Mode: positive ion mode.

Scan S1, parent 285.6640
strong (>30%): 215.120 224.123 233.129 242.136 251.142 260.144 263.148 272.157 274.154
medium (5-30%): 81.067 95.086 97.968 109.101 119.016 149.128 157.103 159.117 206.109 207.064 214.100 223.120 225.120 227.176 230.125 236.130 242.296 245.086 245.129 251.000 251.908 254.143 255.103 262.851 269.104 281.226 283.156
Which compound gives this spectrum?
No confident match or formula. Retention 309 s.

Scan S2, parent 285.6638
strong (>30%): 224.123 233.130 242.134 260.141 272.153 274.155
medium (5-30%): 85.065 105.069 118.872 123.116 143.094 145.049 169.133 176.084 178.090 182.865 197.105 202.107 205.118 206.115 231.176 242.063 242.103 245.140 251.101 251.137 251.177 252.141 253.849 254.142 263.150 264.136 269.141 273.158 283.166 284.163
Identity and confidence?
Unknown. Retention 311 s.

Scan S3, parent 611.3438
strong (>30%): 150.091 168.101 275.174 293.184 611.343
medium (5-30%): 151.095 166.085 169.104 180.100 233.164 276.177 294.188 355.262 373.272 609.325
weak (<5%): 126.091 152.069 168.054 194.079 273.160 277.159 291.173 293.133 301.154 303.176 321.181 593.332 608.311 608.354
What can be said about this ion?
Ion C33H47N4O7+, likely [M+H]+ of C33H46N4O7; structure open. Likely class: Tetrapyrroles and derivatives. (p = 0.83). Retention 312 s.
Annotated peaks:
  150.091 C9H12NO+
  166.085 C9H12NO2+
  168.101 C9H14NO2+
  233.164 C14H21N2O+
  275.174 C16H23N2O2+
  293.184 C16H25N2O3+
  321.181 C17H25N2O4+
  355.262 C24H35O2+
  373.272 C24H37O3+
  611.343 precursor

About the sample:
Organism or sample type: Mus musculus
Mass spectrometer: maXis
Preparation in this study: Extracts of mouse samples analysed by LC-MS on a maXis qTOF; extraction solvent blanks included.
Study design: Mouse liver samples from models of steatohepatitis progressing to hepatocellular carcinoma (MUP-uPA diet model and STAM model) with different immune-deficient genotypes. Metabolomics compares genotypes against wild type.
Model: STAM
Genotype: IgHEL transgenic
Dataset: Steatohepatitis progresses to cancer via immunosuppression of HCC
